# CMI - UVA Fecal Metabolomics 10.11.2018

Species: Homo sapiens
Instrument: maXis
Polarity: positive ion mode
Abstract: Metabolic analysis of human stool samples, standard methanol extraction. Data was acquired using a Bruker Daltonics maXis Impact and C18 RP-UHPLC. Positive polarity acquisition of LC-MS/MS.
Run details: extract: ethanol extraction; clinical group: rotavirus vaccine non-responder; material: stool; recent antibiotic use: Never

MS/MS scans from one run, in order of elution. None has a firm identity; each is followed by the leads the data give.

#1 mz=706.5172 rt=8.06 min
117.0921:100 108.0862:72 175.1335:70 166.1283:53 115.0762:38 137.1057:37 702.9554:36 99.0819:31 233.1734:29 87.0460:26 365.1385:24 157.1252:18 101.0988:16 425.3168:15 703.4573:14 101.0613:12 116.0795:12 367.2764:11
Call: Fragments with one fitting formula: 117.0921 C6H13O2+, 115.0762 C6H11O2+. No formula scored well. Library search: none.

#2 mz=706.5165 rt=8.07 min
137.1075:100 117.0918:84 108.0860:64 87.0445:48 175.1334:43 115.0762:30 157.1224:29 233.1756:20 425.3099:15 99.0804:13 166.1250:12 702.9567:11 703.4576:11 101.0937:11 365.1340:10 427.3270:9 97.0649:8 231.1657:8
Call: Fragments with one fitting formula: 137.1075 C8H13N2+, 117.0918 C6H13O2+, 115.0762 C6H11O2+, 87.0445 C4H7O2+. No formula scored well. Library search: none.

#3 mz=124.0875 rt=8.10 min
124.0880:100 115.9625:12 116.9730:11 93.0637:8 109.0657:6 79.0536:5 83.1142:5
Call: Ion formula C6H10N3+; adduct and structure open. This scan alone may not settle the call.

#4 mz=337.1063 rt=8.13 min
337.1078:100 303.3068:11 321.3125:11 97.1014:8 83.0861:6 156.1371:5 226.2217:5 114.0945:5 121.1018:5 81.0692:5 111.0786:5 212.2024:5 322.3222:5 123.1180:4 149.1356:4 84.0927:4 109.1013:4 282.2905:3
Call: Fragments with one fitting formula: 123.1180 C9H15+, 121.1018 C9H13+, 109.1013 C8H13+, 97.1014 C7H13+, 83.0861 C6H11+. No formula scored well. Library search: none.

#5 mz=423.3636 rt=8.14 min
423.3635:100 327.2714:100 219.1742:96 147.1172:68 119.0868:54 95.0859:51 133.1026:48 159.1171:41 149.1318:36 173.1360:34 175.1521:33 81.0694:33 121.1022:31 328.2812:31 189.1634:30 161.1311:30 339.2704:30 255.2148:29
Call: Best ion formula, uncertain: C30H47O+. Estimated probability 0.83.
Assigned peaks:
423.3635 precursor
339.2704 C24H35O+
327.2714 C23H35O+
219.1742 C15H23O+
159.1171 C12H15+
147.1172 C11H15+
133.1026 C10H13+
121.1022 C9H13+
119.0868 C9H11+
95.0859 C7H11+
81.0694 C6H9+

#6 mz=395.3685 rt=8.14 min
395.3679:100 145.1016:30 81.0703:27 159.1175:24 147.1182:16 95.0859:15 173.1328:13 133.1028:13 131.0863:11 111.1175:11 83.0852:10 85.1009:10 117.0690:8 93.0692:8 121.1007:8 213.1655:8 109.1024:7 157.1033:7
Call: Best ion formula, uncertain: C29H47+. Estimated probability 0.88.
Possible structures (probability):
Ikshusterol, CCC(CCC(C)C1CCC2C3C(O)C=C4CC(O)CCC4(C)C3CCC12C)C(C)C as [M+H-2H2O]+ 0.19
Stigmast-4-ene-3,6-diol, CCC(CCC(C)C1CCC2C3CC(O)C4=CC(O)CCC4(C)C3CCC12C)C(C)C as [M+H-2H2O]+ 0.04
CCC(CCC(C)C1CCC2C3C=CC4=CC=CCC4(C)C3CCC12C)C(C)C as [M+H]+ 0.04
not listed 0.73
Assigned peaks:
395.3679 precursor
213.1655 C16H21+
173.1328 C13H17+
159.1175 C12H15+
147.1182 C11H15+
145.1016 C11H13+
131.0863 C10H11+
111.1175 C8H15+
109.1024 C8H13+
95.0859 C7H11+
85.1009 C6H13+
83.0852 C6H11+
81.0703 C6H9+

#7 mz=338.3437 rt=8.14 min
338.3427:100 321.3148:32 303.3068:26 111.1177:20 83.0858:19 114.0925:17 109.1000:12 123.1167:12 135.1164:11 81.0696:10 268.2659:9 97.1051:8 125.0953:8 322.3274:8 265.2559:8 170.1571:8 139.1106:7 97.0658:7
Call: Ion C22H44NO+, likely [M+H]+ of C22H43NO; structure open. Estimated probability 0.89.
Assigned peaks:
338.3427 precursor
321.3148 C22H41O+
303.3068 C22H39+
268.2659 C17H34NO+
135.1164 C10H15+
123.1167 C9H15+
114.0925 C6H12NO+
111.1177 C8H15+
97.0658 C6H9O+
83.0858 C6H11+
81.0696 C6H9+

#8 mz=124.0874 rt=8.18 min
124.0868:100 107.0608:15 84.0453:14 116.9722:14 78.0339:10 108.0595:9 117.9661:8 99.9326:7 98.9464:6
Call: Ion C6H10N3+, likely [M+H]+ of C6H9N3; structure open.
